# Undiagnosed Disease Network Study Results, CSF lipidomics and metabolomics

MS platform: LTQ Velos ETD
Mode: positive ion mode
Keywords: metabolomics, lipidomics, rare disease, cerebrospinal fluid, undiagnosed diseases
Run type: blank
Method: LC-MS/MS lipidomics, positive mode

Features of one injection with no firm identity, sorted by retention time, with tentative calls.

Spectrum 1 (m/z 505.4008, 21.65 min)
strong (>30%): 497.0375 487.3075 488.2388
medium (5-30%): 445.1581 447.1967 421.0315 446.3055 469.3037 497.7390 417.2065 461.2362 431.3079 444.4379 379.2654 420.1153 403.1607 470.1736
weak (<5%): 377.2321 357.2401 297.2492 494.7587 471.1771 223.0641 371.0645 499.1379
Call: Ion formula probably C30H53N2O4+. This scan alone may not settle the call. Much of the strong signal is not assigned to this ion.

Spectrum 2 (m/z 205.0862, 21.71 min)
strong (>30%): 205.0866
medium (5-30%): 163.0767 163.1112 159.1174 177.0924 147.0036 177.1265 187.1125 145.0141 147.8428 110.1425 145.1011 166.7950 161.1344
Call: Ion formula probably C12H13O3+. This scan alone may not settle the call.

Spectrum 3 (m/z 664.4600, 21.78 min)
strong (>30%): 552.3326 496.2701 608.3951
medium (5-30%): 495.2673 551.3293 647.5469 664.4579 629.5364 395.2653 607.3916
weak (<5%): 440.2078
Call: [M+H]+ of C42H63O4P; best candidate, uncertain: Tris(2,4-di-tert-butylphenyl)phosphate, CC(C)(C)c1ccc(OP(=O)(Oc2ccc(C(C)(C)C)cc2C(C)(C)C)Oc2ccc(C(C)(C)C)cc2C(C)(C)C)c(C(C)(C)C)c1. What was isolated is the M+1 isotope of that ion.

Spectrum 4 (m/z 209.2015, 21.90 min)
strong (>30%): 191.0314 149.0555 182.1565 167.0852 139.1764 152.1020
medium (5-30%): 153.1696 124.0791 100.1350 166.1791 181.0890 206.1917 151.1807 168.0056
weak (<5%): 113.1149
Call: Ion formula C13H25N2+; adduct and structure open. This scan alone may not settle the call.

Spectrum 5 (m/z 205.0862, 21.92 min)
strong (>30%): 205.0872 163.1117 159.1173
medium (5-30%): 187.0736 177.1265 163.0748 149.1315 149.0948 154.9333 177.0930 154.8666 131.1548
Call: Ion formula probably C12H13O3+. This scan alone may not settle the call.

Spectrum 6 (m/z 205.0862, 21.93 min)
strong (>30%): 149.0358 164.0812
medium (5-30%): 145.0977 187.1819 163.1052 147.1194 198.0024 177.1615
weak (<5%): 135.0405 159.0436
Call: Ion formula probably C12H13O3+. This scan alone may not settle the call. Much of the strong signal is not assigned to this ion.

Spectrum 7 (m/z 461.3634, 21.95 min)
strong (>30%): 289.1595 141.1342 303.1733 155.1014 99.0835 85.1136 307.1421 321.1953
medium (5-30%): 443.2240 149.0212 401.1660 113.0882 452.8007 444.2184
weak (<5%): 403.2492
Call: Ion formula C29H49O4+; adduct and structure open. This scan alone may not settle the call. Much of the strong signal is not assigned to this ion.

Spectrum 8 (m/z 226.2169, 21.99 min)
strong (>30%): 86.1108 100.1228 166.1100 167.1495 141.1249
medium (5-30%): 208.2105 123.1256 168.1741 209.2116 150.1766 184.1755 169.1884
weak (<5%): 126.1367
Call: Ion formula probably C14H28NO+. Much of the strong signal is not assigned to this ion.

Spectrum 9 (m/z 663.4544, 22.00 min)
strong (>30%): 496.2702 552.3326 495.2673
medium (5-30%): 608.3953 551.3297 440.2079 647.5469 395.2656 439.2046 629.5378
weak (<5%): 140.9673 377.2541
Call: [M+H]+ of C42H63O4P; best candidate, uncertain: Tris(2,4-di-tert-butylphenyl)phosphate, CC(C)(C)c1ccc(OP(=O)(Oc2ccc(C(C)(C)C)cc2C(C)(C)C)Oc2ccc(C(C)(C)C)cc2C(C)(C)C)c(C(C)(C)C)c1. Likely class: Organic phosphoric acids and derivatives.
Chance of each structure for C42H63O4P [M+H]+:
- 0.70 Tris(2,4-di-tert-butylphenyl)phosphate, CC(C)(C)c1ccc(OP(=O)(Oc2ccc(C(C)(C)C)cc2C(C)(C)C)Oc2ccc(C(C)(C)C)cc2C(C)(C)C)c(C(C)(C)C)c1
- 0.30 none of these
Annotated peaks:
- 439.2046: C26H32O4P+
- 495.2673: C30H40O4P+ (loss of C12H24)
- 551.3297: C34H48O4P+ (loss of C8H16)

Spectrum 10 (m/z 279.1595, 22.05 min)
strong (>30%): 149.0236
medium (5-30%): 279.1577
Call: Ion C16H23O4+, likely [M+H]+ of C16H22O4; structure open. Likely class: Benzene and substituted derivatives.
Chance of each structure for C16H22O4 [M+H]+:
- 0.26 Dibutyl phthalate, CCCCOC(=O)c1ccccc1C(=O)OCCCC
- 0.05 Diisobutyl phthalate, CC(C)COC(=O)c1ccccc1C(=O)OCC(C)C
- 0.05 Octyl hydrogen phthalate, CCCCCCCCOC(=O)c1ccccc1C(=O)O
- 0.64 none of these
Annotated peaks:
- 149.0236: C8H5O3+ (loss of C8H18O)
- 279.1577: precursor

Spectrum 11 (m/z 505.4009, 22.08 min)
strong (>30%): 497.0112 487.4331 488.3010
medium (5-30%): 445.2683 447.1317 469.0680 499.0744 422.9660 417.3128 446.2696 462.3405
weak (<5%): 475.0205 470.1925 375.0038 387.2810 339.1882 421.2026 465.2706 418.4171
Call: Ion formula probably C30H53N2O4+. This scan alone may not settle the call. Much of the strong signal is not assigned to this ion.

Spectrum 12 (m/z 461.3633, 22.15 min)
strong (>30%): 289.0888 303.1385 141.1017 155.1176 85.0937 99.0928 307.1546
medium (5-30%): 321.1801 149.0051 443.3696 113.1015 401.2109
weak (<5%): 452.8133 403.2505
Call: Ion formula C29H49O4+; adduct and structure open. This scan alone may not settle the call. Much of the strong signal is not assigned to this ion.

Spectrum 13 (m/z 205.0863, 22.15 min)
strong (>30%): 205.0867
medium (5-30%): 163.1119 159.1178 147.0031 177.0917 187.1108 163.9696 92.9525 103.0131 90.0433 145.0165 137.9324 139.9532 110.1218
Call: Ion formula probably C12H13O3+. This scan alone may not settle the call.

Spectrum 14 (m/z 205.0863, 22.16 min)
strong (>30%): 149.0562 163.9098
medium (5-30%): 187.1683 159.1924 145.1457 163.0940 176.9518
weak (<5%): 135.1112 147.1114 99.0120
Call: Ion formula probably C12H13O3+. This scan alone may not settle the call. Much of the strong signal is not assigned to this ion.

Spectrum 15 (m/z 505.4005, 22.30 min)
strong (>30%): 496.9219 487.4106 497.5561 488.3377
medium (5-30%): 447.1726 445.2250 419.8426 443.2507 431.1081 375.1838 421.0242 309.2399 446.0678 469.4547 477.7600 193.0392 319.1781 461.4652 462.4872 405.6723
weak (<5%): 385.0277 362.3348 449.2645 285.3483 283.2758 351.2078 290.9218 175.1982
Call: Ion formula probably C30H53N2O4+. This scan alone may not settle the call. Much of the strong signal is not assigned to this ion.

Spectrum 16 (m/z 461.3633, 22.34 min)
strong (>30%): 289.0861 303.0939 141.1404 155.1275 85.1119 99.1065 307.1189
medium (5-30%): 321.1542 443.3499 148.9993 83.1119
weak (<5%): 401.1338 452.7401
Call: Ion formula C29H49O4+; adduct and structure open. This scan alone may not settle the call. Much of the strong signal is not assigned to this ion.

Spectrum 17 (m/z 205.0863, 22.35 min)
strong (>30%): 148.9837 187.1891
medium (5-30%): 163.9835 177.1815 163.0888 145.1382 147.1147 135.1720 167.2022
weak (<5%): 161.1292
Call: Ion formula probably C12H13O3+. This scan alone may not settle the call. Much of the strong signal is not assigned to this ion.

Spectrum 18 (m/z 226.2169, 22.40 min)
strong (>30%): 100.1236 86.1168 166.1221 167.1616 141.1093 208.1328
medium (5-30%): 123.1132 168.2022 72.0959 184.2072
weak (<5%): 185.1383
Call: Ion formula probably C14H28NO+. This scan alone may not settle the call.

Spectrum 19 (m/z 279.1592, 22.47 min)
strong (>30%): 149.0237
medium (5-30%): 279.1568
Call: Ion C16H23O4+, likely [M+H]+ of C16H22O4; structure open. Likely class: Benzene and substituted derivatives.
Chance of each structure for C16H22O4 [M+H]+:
- 0.25 Octyl hydrogen phthalate, CCCCCCCCOC(=O)c1ccccc1C(=O)O
- 0.06 Diisobutyl phthalate, CC(C)COC(=O)c1ccccc1C(=O)OCC(C)C
- 0.05 Dibutyl phthalate, CCCCOC(=O)c1ccccc1C(=O)OCCCC
- 0.64 none of these
Annotated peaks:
- 149.0237: C8H5O3+ (loss of C8H18O)
- 279.1568: precursor
